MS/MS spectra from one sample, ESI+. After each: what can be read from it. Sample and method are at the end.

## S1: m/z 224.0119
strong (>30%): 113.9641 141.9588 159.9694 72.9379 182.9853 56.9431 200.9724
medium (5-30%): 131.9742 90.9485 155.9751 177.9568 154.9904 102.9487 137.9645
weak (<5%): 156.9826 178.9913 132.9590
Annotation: Reads as inorganic or metal-containing ion. Confidence 0.80. RT 873 s.

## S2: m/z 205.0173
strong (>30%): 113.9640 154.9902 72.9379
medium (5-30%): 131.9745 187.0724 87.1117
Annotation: Reads as inorganic or metal-containing ion. Confidence 0.80. RT 874 s.

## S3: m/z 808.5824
strong (>30%): 86.0971 [C5H12N+] 184.0735 146.9820 [C2H5NaO4P+] 808.5820 [precursor]
medium (5-30%): 67.0551 [C5H7+] 57.0708 [C4H9+] 125.0002 81.0706 [C6H9+] 71.0738 95.0860 [C7H11+] 55.0552 [C4H7+] 60.0817 [C3H10N+] 71.0863 [C5H11+] 69.0708 [C5H9+] 109.1019 [C8H13+] 93.0705 [C7H9+]
weak (<5%): 79.0549 [C6H7+] 83.0861 [C6H11+] 85.1020 [C6H13+] 56.0503 [C3H6N+]
Annotation: Best ion formula, uncertain: C44H84NNaO8P+. Confidence 0.52. RT 874 s.

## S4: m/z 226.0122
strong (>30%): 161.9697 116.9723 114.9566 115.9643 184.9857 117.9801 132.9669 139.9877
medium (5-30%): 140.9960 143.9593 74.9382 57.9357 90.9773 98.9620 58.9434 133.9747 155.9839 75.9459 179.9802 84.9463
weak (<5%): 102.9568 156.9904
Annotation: Reads as inorganic or metal-containing ion. Confidence 0.80. RT 873 s.

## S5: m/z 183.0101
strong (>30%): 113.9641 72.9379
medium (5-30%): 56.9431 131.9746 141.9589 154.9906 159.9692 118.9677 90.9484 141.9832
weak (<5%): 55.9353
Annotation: Reads as inorganic or metal-containing ion. Confidence 0.80. RT 869 s.

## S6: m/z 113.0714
strong (>30%): 83.0613 [C4H7N2+] 79.0553 58.0661 [C3H8N+] 113.0713 [precursor] 55.0551 [C4H7+] 84.0900
Annotation: C5H9N2O+; most likely C5H8N2O as [M+H]+. No structure assigned. A better scan would help confirm this. Confidence 0.85. RT 871 s.
Structure candidates for C5H8N2O [M+H]+, most likely first: 25% 2H-pyrimidin-1-ylmethanol, OCN1C=CC=NC1 | 75% other

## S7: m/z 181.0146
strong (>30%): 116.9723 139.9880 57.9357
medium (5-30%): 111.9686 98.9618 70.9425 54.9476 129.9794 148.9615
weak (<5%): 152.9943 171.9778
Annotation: Reads as inorganic or metal-containing ion. Confidence 0.80. RT 872 s.

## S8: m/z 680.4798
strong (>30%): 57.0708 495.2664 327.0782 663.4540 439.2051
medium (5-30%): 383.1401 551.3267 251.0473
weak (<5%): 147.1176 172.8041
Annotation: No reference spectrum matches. Candidate ion formulas, none certain: C35H70NO9S+ 0.75. If right, neutral C35H66O9S, [M+NH4]+. Assuming C35H70NO9S+: fragments: 663.4540 C35H67O9S+, 551.3267 C27H51O9S+, 495.2664 C23H43O9S+, 439.2051 C19H35O9S+, 383.1401 C15H27O9S+, 327.0782 C11H19O9S+, 147.1176 C11H15+, 57.0708 C4H9+. RT 871 s.

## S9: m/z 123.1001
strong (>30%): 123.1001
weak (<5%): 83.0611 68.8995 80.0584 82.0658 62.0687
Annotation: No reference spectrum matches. Formula: undetermined. RT 872 s.

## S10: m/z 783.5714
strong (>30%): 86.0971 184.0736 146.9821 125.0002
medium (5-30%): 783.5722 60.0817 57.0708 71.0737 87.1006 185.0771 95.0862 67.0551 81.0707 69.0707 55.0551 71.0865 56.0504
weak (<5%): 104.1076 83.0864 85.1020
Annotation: Best ion formula, uncertain: C42H82NNaO8P+. Class: Glycerophospholipids. What was isolated is the M+1 isotope of that ion. Confidence 0.88. RT 875 s.

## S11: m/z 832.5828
strong (>30%): 86.0971 [C5H12N+] 184.0736 [C9H12O4+•] 146.9819
medium (5-30%): 125.0002 60.0816 [C3H10N+] 71.0739 57.0708 [C4H9+] 67.0551 [C5H7+] 832.5828 [precursor] 91.0546 [C7H7+] 95.0862 [C7H11+] 81.0705 [C6H9+] 55.0551 [C4H7+] 56.0504 [C3H6N+] 79.0550 [C6H7+] 71.0863 [C5H11+] 93.0705 [C7H9+] 69.0708 [C5H9+]
weak (<5%): 83.0863 [C6H11+]
Annotation: Best ion formula, uncertain: C46H84NNaO8P+. Class: Glycerophospholipids. Confidence 0.57. RT 873 s.

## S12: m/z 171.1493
strong (>30%): 72.0452 [C3H6NO+] 171.1493 [precursor] 89.0716 [C3H9N2O+]
medium (5-30%): 83.0864 [C6H11+] 55.0552 [C4H7+]
Annotation: C9H19N2O+; most likely C9H18N2O as [M+H]+. No structure assigned. Confidence 0.90. RT 870 s.
Structure candidates for C9H18N2O [M+H]+, most likely first: 28% 3-Cyclohexyl-1,1-dimethylurea, CN(C)C(=O)NC1CCCCC1 | 72% other

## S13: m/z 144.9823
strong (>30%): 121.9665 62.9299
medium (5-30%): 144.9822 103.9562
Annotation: Reads as inorganic or metal-containing ion. Confidence 0.80. RT 870 s.

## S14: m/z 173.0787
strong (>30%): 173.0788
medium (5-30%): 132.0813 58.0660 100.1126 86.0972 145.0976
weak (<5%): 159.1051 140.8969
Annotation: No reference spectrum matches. Formula: undetermined. RT 870 s.

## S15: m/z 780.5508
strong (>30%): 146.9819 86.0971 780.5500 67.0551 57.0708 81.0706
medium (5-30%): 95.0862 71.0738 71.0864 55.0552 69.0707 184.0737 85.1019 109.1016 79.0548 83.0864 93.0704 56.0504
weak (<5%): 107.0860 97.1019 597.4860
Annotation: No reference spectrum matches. Formula: undetermined. RT 870 s.

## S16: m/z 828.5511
strong (>30%): 86.0971 [C5H12N+] 146.9819 828.5519 [precursor] 57.0708 [C4H9+]
medium (5-30%): 71.0738 67.0551 [C5H7+] 91.0548 [C7H7+] 81.0706 [C6H9+] 184.0746 79.0550 [C6H7+] 55.0552 [C4H7+] 95.0863 [C7H11+] 71.0863 [C5H11+] 56.0503 [C3H6N+] 105.0702 [C8H9+] 69.0707 [C5H9+] 93.0705 [C7H9+] 117.0704 [C9H9+] 83.0864 [C6H11+] 85.1018 [C6H13+]
weak (<5%): 119.0862 [C9H11+] 645.4886
Annotation: Probably PC 38:6, C46H80NO8P, as [M+Na]+. Confidence 0.84. RT 872 s.

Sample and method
Acquired on: Q Exactive
Run type: blank
Title: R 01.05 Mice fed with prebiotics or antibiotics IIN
